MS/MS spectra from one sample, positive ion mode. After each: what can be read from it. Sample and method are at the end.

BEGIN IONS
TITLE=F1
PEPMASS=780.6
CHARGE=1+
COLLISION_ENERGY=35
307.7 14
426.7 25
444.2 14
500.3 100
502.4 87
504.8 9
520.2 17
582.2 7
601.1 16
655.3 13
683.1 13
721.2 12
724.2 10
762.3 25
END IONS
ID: Tentative composition C42H80NNaO8P+. Observed at 35.2 min.

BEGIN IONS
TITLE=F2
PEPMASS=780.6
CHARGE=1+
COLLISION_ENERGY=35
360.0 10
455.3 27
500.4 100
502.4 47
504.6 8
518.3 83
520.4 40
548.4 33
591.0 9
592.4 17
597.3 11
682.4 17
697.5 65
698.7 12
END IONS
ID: Tentative composition C42H80NNaO8P+. Observed at 35.3 min.

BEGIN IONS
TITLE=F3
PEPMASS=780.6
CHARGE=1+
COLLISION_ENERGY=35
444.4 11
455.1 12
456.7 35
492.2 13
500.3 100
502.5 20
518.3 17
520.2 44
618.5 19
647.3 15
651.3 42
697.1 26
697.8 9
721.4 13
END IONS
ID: Tentative composition C42H80NNaO8P+. This ion alone may not settle the call. Observed at 35.3 min.

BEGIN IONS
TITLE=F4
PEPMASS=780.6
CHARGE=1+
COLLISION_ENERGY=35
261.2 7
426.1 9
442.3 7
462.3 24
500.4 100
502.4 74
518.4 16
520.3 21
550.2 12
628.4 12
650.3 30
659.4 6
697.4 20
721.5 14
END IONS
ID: Tentative composition C42H80NNaO8P+. Observed at 35.3 min.

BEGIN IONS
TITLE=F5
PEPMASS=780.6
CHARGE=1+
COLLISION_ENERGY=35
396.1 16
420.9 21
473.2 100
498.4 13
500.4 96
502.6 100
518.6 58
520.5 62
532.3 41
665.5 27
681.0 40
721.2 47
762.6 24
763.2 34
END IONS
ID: Tentative composition C42H80NNaO8P+. This ion alone may not settle the call. Observed at 35.3 min.

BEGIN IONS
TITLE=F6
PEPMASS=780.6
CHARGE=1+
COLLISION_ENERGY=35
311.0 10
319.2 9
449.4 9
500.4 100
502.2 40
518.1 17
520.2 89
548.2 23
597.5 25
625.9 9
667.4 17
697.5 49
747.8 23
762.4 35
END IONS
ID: Tentative composition C42H80NNaO8P+. This ion alone may not settle the call. Observed at 35.4 min.

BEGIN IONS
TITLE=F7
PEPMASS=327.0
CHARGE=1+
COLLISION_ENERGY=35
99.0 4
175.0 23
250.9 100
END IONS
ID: Likely inorganic or metal-containing ion. Confidence 0.65. Observed at 36.2 min.

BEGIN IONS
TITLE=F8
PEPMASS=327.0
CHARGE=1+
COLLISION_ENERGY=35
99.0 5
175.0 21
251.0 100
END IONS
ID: Likely inorganic or metal-containing ion. Confidence 0.65. Observed at 36.2 min.

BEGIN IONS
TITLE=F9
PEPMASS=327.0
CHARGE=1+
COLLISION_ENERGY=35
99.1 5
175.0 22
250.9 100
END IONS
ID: Likely inorganic or metal-containing ion. This scan alone may not settle the call. Confidence 0.78. Observed at 36.3 min.

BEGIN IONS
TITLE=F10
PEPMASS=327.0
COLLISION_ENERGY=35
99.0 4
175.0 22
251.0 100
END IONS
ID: Likely inorganic or metal-containing ion. Confidence 0.65. Observed at 36.3 min.

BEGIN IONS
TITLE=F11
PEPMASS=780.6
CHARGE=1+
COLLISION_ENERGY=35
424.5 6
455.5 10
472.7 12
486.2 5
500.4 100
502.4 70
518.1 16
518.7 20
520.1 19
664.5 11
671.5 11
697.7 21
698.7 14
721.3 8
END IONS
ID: Tentative composition C42H80NNaO8P+. This ion alone may not settle the call. Confidence 0.51. Observed at 36.4 min.

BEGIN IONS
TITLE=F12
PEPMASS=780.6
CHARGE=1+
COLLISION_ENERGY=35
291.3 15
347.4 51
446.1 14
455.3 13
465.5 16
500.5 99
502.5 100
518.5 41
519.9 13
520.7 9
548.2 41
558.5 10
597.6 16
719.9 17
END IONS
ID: Tentative composition C42H80NNaO8P+. This ion alone may not settle the call. Confidence 0.50. Observed at 36.4 min.

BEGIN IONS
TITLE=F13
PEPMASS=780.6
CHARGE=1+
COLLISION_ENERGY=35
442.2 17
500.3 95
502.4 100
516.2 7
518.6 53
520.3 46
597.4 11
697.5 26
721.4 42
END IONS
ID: Tentative composition C42H80NNaO8P+. Observed at 36.4 min.

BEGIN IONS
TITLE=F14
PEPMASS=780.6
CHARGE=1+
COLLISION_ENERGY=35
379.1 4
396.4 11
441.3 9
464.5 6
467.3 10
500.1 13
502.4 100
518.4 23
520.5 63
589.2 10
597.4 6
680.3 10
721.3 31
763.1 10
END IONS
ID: Tentative composition C42H80NNaO8P+. Observed at 36.5 min.

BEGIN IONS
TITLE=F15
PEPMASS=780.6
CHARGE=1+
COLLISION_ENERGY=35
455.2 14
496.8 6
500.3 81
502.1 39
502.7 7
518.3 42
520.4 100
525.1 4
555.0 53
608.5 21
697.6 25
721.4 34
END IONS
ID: Tentative composition C42H80NNaO8P+. This ion alone may not settle the call. Observed at 36.5 min.

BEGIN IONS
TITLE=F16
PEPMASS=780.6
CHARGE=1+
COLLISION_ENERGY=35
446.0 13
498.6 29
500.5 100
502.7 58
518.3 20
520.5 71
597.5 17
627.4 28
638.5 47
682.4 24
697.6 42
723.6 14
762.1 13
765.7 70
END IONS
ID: Tentative composition C42H80NNaO8P+. Observed at 36.5 min.

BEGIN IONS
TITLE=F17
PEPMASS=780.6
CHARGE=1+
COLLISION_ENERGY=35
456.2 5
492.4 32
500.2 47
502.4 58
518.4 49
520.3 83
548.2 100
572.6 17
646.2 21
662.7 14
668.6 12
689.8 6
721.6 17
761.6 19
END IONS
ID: Tentative composition C42H80NNaO8P+. This ion alone may not settle the call. Confidence 0.53. Observed at 36.6 min.

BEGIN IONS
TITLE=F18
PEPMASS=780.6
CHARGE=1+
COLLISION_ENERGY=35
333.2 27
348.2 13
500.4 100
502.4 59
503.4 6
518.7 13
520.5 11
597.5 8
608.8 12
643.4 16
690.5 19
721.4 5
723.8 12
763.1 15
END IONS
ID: Tentative composition C42H80NNaO8P+. Observed at 36.6 min.

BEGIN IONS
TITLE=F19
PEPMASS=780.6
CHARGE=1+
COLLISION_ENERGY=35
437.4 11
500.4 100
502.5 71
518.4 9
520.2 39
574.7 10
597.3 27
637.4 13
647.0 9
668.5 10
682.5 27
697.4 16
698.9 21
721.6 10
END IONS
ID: Tentative composition C42H80NNaO8P+. This ion alone may not settle the call. Confidence 0.51. Observed at 36.6 min.

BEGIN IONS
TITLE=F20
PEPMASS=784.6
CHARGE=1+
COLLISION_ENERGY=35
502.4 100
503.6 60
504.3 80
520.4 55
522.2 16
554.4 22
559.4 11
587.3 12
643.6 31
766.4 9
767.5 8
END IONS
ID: Tentative composition C44H83NO8P+. Observed at 37.3 min.

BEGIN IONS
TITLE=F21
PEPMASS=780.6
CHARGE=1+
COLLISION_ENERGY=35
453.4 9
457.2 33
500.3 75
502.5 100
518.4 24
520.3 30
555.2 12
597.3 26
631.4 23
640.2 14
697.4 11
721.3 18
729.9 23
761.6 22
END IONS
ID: Tentative composition C42H80NNaO8P+. This ion alone may not settle the call. Confidence 0.53. Observed at 38.9 min.

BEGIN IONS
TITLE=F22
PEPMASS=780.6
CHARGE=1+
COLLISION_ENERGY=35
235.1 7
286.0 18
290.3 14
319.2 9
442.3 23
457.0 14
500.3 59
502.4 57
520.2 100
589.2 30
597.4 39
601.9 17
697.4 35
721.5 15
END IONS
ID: Tentative composition C42H80NNaO8P+. This ion alone may not settle the call. Observed at 39.0 min.

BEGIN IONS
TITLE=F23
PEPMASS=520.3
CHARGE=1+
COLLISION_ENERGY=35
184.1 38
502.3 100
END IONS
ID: Tentative composition C26H51NO7P+. This scan alone may not settle the call. Observed at 39.7 min.

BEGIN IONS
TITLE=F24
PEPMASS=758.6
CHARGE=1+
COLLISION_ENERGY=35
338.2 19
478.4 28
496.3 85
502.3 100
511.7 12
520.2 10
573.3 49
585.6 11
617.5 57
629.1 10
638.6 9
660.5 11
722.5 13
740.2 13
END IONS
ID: Tentative composition C42H81NO8P+. Observed at 40.1 min.

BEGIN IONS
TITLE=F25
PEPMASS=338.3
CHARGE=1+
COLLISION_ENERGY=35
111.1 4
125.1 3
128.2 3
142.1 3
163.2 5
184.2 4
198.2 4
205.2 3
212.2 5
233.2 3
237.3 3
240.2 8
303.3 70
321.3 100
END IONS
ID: Composition C22H44NO+; not identified further. This scan alone may not settle the call. Observed at 40.5 min.

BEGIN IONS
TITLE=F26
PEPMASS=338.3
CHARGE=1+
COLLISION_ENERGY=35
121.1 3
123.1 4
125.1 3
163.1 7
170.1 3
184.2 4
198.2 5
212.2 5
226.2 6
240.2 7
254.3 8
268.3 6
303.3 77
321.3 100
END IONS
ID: Composition C22H44NO+; not identified further. This scan alone may not settle the call. Observed at 40.6 min.

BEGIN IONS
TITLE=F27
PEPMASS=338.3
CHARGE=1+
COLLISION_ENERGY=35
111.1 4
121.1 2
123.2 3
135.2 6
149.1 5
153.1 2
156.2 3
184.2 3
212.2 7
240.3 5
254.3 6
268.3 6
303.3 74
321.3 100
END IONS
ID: Composition C22H44NO+; not identified further. This scan alone may not settle the call. Observed at 40.6 min.

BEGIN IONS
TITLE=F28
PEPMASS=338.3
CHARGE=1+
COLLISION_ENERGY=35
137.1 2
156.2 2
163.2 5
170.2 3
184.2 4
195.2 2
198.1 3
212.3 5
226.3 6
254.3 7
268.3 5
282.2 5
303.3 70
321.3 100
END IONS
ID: Composition C22H44NO+; not identified further. This scan alone may not settle the call. Observed at 40.6 min.

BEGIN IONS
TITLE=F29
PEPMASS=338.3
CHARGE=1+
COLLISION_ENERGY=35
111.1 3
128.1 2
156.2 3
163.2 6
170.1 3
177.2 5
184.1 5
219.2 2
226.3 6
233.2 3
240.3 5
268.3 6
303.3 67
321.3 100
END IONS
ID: Composition C22H44NO+; not identified further. This scan alone may not settle the call. Observed at 40.7 min.

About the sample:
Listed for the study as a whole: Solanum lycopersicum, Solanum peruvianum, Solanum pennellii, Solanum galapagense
Instrument: LTQ-FT (Thermo Fisher Scientific)
Run details: tissue: fruit; cultivar: Furikoma; organism: Solanum lycopersicum
Dataset: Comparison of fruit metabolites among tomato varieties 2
